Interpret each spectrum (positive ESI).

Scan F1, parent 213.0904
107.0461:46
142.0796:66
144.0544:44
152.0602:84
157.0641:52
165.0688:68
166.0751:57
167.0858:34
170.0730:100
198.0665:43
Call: The ion is C14H13O2+. Some main peaks are unassigned, so the spectrum may be mixed. Retention time: 3.6 min.

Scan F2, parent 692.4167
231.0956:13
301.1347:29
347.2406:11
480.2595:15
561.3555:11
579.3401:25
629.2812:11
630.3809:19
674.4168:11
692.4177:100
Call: Best ion formula, uncertain: C33H59N5NaO9+. This ion alone may not settle the call. Retention time: 6.5 min.

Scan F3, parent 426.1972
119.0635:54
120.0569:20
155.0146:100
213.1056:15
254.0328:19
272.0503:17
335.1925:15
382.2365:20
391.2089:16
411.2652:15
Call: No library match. No formula scored well. Retention time: 6.7 min.

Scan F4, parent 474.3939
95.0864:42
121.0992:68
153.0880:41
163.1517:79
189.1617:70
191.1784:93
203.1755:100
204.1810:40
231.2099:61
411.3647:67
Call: The ion is C30H52NO3+. Some main peaks are unassigned, so the spectrum may be mixed. Retention time: 7.2 min.

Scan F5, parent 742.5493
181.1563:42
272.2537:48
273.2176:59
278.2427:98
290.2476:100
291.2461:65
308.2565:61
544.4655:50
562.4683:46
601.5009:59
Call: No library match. No formula scored well. Retention time: 8.2 min.

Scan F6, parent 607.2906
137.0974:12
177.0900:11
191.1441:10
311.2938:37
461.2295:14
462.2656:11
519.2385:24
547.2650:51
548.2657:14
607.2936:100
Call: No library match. No formula scored well. Mass differences fit C6H10O4 to 461.2295. By mass alone: 137.0974 C9H13O+. Retention time: 8.2 min.

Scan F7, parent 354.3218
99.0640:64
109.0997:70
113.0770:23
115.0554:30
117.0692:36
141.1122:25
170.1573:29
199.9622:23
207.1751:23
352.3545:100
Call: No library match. No formula scored well. By mass alone: 115.0554 C9H7+. Retention time: 8.3 min.

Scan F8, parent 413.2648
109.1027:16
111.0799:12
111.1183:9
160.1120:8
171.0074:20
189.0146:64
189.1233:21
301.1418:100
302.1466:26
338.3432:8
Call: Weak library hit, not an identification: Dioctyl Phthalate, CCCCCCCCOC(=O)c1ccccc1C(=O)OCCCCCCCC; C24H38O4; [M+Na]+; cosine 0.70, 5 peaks. Ranked ion formulas (unconfirmed): C24H38NaO4+ (score 0.23, explains 59%). By mass alone: 160.1120 C11H14N+. Retention time: 8.5 min.

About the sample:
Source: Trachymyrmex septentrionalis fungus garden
Mass spectrometer: maXis
Sample: method: reverse phase C18, ESI positive, maXis Q-TOF; material: fungus garden; extract: dichloromethane-methanol 2:1; latitude and longitude as deposited: 33.08 N, 81.77 W
Title: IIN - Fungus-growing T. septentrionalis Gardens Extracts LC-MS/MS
